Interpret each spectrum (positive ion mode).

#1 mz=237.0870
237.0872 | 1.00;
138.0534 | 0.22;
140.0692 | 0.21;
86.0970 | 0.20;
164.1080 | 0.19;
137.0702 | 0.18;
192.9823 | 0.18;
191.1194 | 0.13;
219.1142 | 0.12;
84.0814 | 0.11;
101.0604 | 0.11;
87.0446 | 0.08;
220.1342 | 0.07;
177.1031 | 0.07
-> Tentative composition C11H13N2O4+. This scan alone may not settle the call. Collision energy 30.

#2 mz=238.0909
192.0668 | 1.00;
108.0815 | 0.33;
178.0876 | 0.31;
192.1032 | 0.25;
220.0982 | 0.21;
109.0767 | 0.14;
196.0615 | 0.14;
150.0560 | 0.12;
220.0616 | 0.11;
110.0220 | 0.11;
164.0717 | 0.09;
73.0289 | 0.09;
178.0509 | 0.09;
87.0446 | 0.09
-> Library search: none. No formula scored well. Small ions: 108.0815 C7H10N+, 87.0446 C4H7O2+, 73.0289 C3H5O2+. Collision energy 30.

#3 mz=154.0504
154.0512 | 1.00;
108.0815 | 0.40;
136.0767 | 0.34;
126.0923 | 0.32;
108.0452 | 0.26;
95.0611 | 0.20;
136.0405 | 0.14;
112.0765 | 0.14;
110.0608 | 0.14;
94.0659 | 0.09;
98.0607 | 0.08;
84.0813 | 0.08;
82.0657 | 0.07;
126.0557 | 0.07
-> Likely formula C7H7NO3 ([M+H]+, ion C7H8NO3+). Collision energy 40.

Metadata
Mass spectrometer: Thermo Orbitrap Exploris 480
Material: feces
Clinical group: healthy control
Extract: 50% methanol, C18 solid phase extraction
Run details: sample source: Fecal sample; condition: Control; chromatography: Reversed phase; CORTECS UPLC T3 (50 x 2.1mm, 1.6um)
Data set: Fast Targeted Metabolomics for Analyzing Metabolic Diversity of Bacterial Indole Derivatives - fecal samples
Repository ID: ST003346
